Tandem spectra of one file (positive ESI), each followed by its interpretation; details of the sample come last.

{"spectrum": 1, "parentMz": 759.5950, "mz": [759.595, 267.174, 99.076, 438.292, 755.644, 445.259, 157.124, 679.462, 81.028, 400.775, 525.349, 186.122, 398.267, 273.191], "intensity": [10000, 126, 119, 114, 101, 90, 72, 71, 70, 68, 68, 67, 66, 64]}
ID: Tentative composition C41H84NaO10+. This ion alone may not settle the call. RT 7.0 min.

{"spectrum": 2, "parentMz": 429.3761, "mz": [429.374, 165.091, 191.100, 178.095, 163.107, 166.091, 81.068, 427.299, 271.213, 401.337, 179.104, 413.104, 136.163, 139.116], "intensity": [10000, 5908, 1002, 981, 939, 835, 710, 710, 689, 689, 626, 626, 584, 584], "annotation": ["C29H49O2+ precursor", "C10H13O2+", "", "", "", "", "", "", "", "C27H45O2+ loss of C2H4", "C11H15O2+", "", "", ""]}
ID: Composition C29H49O2+; not identified further. This scan alone may not settle the call. RT 7.0 min.

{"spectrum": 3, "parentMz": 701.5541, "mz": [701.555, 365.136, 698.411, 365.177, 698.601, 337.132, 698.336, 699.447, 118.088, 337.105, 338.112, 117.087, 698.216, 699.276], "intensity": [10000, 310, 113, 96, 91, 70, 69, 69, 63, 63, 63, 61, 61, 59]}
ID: Tentative composition C38H78NaO9+. This ion alone may not settle the call. RT 6.7 min.

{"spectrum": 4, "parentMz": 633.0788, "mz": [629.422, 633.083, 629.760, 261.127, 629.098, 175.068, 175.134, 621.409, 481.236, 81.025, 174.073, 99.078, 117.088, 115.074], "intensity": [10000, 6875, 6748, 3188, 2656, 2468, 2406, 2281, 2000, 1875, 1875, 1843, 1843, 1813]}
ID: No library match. No confident formula. RT 7.1 min.

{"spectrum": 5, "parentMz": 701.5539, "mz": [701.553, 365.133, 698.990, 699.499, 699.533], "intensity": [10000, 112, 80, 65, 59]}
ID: Tentative composition C38H78NaO9+. This ion alone may not settle the call. RT 6.8 min.

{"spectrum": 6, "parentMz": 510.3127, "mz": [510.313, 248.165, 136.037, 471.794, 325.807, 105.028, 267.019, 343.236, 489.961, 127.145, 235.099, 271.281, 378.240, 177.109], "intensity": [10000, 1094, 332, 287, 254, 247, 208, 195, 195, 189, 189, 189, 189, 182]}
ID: Tentative composition C33H40N3O2+. This scan alone may not settle the call. RT 7.1 min.

{"spectrum": 7, "parentMz": 737.6132, "mz": [313.310, 255.267, 117.087, 197.225, 175.132, 371.350, 314.313, 99.113, 113.129, 127.144, 256.269, 233.170, 85.099, 367.278], "intensity": [10000, 8628, 5454, 4778, 4119, 3867, 3208, 2603, 2566, 2281, 1533, 1479, 1390, 1069], "annotation": ["C20H41O2+", "C17H35O+", "", "C14H29+", "C9H19O3+", "C23H47O3+", "", "", "", "", "", "", "", ""]}
ID: Ion C41H85O10+, likely [M+H]+ of C41H84O10; structure open. Class: Organooxygen compounds. RT 7.0 min.
Candidates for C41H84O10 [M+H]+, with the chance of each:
- CCCCCCCCCCCCCCOCC(C)OCC(C)OCC(C)OCC(C)OCC(C)OCC(C)OCC(C)OCC(C)OCC(C)O (in silico), p=0.13
- none of these, p=0.87

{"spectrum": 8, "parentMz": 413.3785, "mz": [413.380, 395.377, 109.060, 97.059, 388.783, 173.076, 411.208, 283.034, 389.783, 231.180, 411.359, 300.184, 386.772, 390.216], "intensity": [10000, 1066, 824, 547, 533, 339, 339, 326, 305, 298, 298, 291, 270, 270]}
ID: Tentative composition C29H49O+. This scan alone may not settle the call. RT 7.2 min.

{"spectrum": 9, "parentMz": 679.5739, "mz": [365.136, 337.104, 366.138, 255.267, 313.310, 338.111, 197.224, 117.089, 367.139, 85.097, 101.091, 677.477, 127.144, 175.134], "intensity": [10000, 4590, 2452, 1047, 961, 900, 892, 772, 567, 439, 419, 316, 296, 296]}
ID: Tentative composition C38H79O9+. RT 6.7 min.

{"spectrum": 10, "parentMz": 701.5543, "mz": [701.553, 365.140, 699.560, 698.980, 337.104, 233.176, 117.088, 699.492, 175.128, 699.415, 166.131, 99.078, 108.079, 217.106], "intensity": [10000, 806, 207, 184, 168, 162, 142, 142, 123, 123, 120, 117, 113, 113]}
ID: Tentative composition C38H78NaO9+. This ion alone may not settle the call. RT 6.7 min.

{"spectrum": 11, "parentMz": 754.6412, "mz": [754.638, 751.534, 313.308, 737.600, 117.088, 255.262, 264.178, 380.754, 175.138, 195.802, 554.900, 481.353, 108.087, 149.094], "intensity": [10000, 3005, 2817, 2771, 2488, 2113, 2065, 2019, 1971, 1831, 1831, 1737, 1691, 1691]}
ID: Tentative composition C41H88NO10+. This ion alone may not settle the call. Some main peaks are unassigned, so the spectrum may be mixed. RT 7.0 min.

{"spectrum": 12, "parentMz": 565.5697, "mz": [565.567, 282.279, 310.313, 309.327, 283.281, 299.304, 281.297, 311.315, 327.338, 328.340, 171.979, 300.306, 284.286, 547.559], "intensity": [10000, 6392, 5913, 1907, 1583, 1392, 1312, 989, 971, 477, 201, 192, 179, 166], "annotation": ["C36H73N2O2+ precursor", "C18H36NO+", "", "C20H41N2+", "", "C18H39N2O+", "", "", "C20H43N2O+", "", "", "", "", ""]}
ID: [M+H]+ of C36H72N2O2; probably N-[2-(hexadecanoylamino)ethyl]octadecanamide, CCCCCCCCCCCCCCCCCC(=O)NCCNC(=O)CCCCCCCCCCCCCCC or a near isomer. RT 7.4 min.
Candidates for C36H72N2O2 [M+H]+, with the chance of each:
- N-[2-(hexadecanoylamino)ethyl]octadecanamide, CCCCCCCCCCCCCCCCCC(=O)NCCNC(=O)CCCCCCCCCCCCCCC, p=0.72
- none of these, p=0.28

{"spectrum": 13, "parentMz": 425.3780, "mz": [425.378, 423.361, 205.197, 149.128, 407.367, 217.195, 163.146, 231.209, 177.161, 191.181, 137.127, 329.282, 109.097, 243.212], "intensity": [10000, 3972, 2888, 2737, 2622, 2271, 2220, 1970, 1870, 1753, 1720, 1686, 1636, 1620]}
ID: Composition C30H49O+; not identified further. RT 6.7 min.

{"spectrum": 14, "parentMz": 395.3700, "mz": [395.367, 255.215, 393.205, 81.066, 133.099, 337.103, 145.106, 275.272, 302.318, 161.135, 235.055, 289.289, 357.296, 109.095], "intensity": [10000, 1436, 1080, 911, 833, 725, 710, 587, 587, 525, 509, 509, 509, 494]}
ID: Tentative composition C29H47+. This scan alone may not settle the call. RT 6.7 min.

{"spectrum": 15, "parentMz": 565.5667, "mz": [565.568, 282.280, 310.311, 311.313, 309.328, 299.306, 327.339, 283.285, 281.296, 312.326, 328.349, 547.571, 135.040, 536.406], "intensity": [10000, 7285, 7002, 1898, 1465, 1290, 991, 874, 825, 375, 358, 333, 325, 283], "annotation": ["C36H73N2O2+ precursor", "C18H36NO+", "C20H40NO+", "", "C20H41N2+", "C18H39N2O+", "", "", "C18H37N2+", "C20H42NO+", "", "", "", ""]}
ID: [M+H]+ of C36H72N2O2; probably N-[2-(hexadecanoylamino)ethyl]octadecanamide, CCCCCCCCCCCCCCCCCC(=O)NCCNC(=O)CCCCCCCCCCCCCCC or a near isomer. RT 7.3 min.
Candidates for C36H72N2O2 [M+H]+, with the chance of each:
- N-[2-(hexadecanoylamino)ethyl]octadecanamide, CCCCCCCCCCCCCCCCCC(=O)NCCNC(=O)CCCCCCCCCCCCCCC, p=0.71
- none of these, p=0.29

{"spectrum": 16, "parentMz": 565.5683, "mz": [565.566, 282.280, 310.312, 311.314, 281.296, 283.283, 327.338, 299.308, 309.330, 328.341, 327.145, 217.100, 338.111, 547.560], "intensity": [10000, 5015, 4976, 1516, 1270, 1146, 925, 921, 692, 525, 238, 220, 198, 168], "annotation": ["C36H73N2O2+ precursor", "C18H36NO+", "C20H40NO+", "", "C18H37N2+", "", "C20H43N2O+", "", "", "", "", "", "", ""]}
ID: [M+H]+ of C36H72N2O2; probably N-[2-(hexadecanoylamino)ethyl]octadecanamide, CCCCCCCCCCCCCCCCCC(=O)NCCNC(=O)CCCCCCCCCCCCCCC or a near isomer. RT 7.3 min.
Candidates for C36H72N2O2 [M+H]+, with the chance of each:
- N-[2-(hexadecanoylamino)ethyl]octadecanamide, CCCCCCCCCCCCCCCCCC(=O)NCCNC(=O)CCCCCCCCCCCCCCC, p=0.72
- none of these, p=0.28

{"spectrum": 17, "parentMz": 737.6143, "mz": [313.308, 255.268, 371.352, 117.087, 101.092, 175.129, 99.115, 737.606, 204.155, 233.174, 198.233, 113.129, 141.161, 197.226], "intensity": [10000, 9883, 4543, 4248, 3894, 2507, 2272, 2124, 2095, 2095, 2065, 2006, 1888, 1475], "annotation": ["C20H41O2+", "C17H35O+", "C23H47O3+", "", "", "", "C7H15+", "C41H85O10+ precursor", "", "C12H25O4+", "", "", "", "C14H29+"]}
ID: Ion C41H85O10+, likely [M+H]+ of C41H84O10; structure open. Class: Organooxygen compounds. RT 7.0 min.
Candidates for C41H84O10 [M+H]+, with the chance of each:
- CCCCCCCCCCCCCCOCC(C)OCC(C)OCC(C)OCC(C)OCC(C)OCC(C)OCC(C)OCC(C)OCC(C)O (in silico), p=0.13
- none of these, p=0.87

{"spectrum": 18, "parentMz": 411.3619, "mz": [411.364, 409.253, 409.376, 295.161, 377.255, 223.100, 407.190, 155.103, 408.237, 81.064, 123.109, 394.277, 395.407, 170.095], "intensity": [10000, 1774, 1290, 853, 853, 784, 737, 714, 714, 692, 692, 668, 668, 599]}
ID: Tentative composition C29H47O+. This scan alone may not settle the call. RT 6.6 min.

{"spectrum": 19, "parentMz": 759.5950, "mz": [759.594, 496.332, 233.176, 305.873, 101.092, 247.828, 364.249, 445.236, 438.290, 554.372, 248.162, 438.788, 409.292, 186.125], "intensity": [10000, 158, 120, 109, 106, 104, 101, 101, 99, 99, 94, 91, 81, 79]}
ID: Tentative composition C41H84NaO10+. This ion alone may not settle the call. RT 7.0 min.

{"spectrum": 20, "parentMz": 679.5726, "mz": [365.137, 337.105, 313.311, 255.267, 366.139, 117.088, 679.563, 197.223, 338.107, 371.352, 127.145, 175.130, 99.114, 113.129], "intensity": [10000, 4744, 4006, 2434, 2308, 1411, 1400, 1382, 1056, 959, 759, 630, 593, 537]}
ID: Tentative composition C38H79O9+. RT 6.8 min.

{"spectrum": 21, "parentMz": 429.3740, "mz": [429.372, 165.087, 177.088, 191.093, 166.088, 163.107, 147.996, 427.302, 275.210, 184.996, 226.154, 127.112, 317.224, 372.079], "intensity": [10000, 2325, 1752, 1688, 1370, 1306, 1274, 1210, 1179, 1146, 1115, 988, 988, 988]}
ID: Tentative composition C29H49O2+. This scan alone may not settle the call. Some main peaks are unassigned, so the spectrum may be mixed. RT 7.0 min.

{"spectrum": 22, "parentMz": 565.5664, "mz": [565.567, 310.310, 282.280, 299.307, 327.336, 283.283, 311.315, 309.326, 281.296, 328.347, 209.119, 300.312, 312.316, 191.050], "intensity": [10000, 6743, 6055, 2219, 1976, 1946, 1598, 1041, 920, 349, 303, 228, 202, 167], "annotation": ["C36H73N2O2+ precursor", "C20H40NO+", "C18H36NO+", "C18H39N2O+", "C20H43N2O+", "", "", "C20H41N2+", "C18H37N2+", "", "", "", "", ""]}
ID: [M+H]+ of C36H72N2O2; probably N-[2-(hexadecanoylamino)ethyl]octadecanamide, CCCCCCCCCCCCCCCCCC(=O)NCCNC(=O)CCCCCCCCCCCCCCC or a near isomer. RT 7.4 min.
Candidates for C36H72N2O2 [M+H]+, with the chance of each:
- N-[2-(hexadecanoylamino)ethyl]octadecanamide, CCCCCCCCCCCCCCCCCC(=O)NCCNC(=O)CCCCCCCCCCCCCCC, p=0.72
- none of these, p=0.28

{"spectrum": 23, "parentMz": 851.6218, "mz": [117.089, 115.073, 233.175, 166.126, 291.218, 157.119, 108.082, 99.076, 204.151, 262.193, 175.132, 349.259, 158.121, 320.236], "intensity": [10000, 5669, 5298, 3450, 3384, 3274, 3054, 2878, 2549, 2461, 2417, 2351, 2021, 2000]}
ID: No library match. No confident formula. By mass alone: 108.082 C7H10N+. RT 6.6 min.

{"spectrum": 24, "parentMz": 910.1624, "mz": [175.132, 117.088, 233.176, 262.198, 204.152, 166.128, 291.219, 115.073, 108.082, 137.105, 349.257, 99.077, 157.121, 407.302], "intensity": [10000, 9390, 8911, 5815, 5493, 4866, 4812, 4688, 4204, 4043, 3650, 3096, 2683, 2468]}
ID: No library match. No confident formula. By mass alone: 108.082 C7H10N+. RT 7.1 min.

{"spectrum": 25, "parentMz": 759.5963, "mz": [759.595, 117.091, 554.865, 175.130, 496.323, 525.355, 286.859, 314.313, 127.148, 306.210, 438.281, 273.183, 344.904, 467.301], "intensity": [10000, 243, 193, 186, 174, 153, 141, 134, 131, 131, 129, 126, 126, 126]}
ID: Tentative composition C41H84NaO10+. This ion alone may not settle the call. RT 7.0 min.

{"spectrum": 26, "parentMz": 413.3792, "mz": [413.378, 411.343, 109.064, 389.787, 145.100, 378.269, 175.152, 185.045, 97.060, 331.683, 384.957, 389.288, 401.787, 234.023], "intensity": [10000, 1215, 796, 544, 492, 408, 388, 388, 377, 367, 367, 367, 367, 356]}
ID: Tentative composition C29H49O+. This scan alone may not settle the call. RT 7.2 min.

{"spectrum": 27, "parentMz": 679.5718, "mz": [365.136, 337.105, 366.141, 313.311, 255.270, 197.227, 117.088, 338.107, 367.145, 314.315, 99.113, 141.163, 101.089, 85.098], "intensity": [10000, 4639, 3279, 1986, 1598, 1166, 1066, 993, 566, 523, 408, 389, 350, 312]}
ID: Tentative composition C38H79O9+. RT 6.7 min.

{"spectrum": 28, "parentMz": 547.4014, "mz": [305.138, 306.136, 323.150, 193.009, 337.106, 517.782, 406.361, 298.348, 307.142, 156.179, 447.113, 545.373, 101.056, 121.063], "intensity": [10000, 2966, 2881, 2140, 1567, 805, 784, 763, 763, 678, 678, 657, 635, 635], "annotation": ["C17H21O5+", "", "C17H23O6+", "", "", "", "", "", "", "", "", "", "", "C8H9O+"]}
ID: Tentatively Tris(2-ethylhexyl)trimellitate, CCCCC(CC)COC(=O)c1ccc(C(=O)OCC(CC)CCCC)c(C(=O)OCC(CC)CCCC)c1 or a related isomer (C33H54O6, [M+H]+). Class: Benzene and substituted derivatives. RT 7.2 min.
Candidates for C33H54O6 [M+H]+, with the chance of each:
- Tris(2-ethylhexyl)trimellitate, CCCCC(CC)COC(=O)c1ccc(C(=O)OCC(CC)CCCC)c(C(=O)OCC(CC)CCCC)c1, p=0.32
- trioctyl benzene-1,2,4-tricarboxylate, CCCCCCCCOC(=O)c1ccc(C(=O)OCCCCCCCC)c(C(=O)OCCCCCCCC)c1, p=0.28
- trioctan-2-yl benzene-1,2,4-tricarboxylate, CCCCCCC(C)OC(=O)c1ccc(C(=O)OC(C)CCCCCC)c(C(=O)OC(C)CCCCCC)c1, p=0.04
- none of these, p=0.36

{"spectrum": 29, "parentMz": 547.4007, "mz": [305.137, 323.149, 193.010, 306.143, 337.104, 324.154, 113.131, 545.394, 547.393, 494.009, 312.046, 350.824, 407.031, 235.020], "intensity": [10000, 3247, 2421, 2161, 984, 724, 554, 498, 498, 475, 419, 385, 385, 373], "annotation": ["C17H21O5+", "C17H23O6+", "", "", "", "", "C8H17+", "", "C33H55O6+ precursor", "", "", "", "", ""]}
ID: Tentatively Tris(2-ethylhexyl)trimellitate, CCCCC(CC)COC(=O)c1ccc(C(=O)OCC(CC)CCCC)c(C(=O)OCC(CC)CCCC)c1 or a related isomer (C33H54O6, [M+H]+). This scan alone may not settle the call. RT 7.2 min.
Candidates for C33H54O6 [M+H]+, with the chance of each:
- Tris(2-ethylhexyl)trimellitate, CCCCC(CC)COC(=O)c1ccc(C(=O)OCC(CC)CCCC)c(C(=O)OCC(CC)CCCC)c1, p=0.34
- trioctyl benzene-1,2,4-tricarboxylate, CCCCCCCCOC(=O)c1ccc(C(=O)OCCCCCCCC)c(C(=O)OCCCCCCCC)c1, p=0.15
- CCCCCC(C)COC(=O)c1ccc(C(=O)OCCC(C)CCCC)c(C(=O)OCCCCC(C)CC)c1, p=0.04
- tris(2-methylheptyl) benzene-1,2,4-tricarboxylate, CCCCCC(C)COC(=O)c1ccc(C(=O)OCC(C)CCCCC)c(C(=O)OCC(C)CCCCC)c1, p=0.04
- trioctan-2-yl benzene-1,2,4-tricarboxylate, CCCCCCC(C)OC(=O)c1ccc(C(=O)OC(C)CCCCCC)c(C(=O)OC(C)CCCCCC)c1, p=0.03
- none of these, p=0.40

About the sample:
Organism or sample type: Homo sapiens
Instrument: maXis
Sample: clinical group: healthy; material: skin
Dataset: DrugMetabolism
Keywords: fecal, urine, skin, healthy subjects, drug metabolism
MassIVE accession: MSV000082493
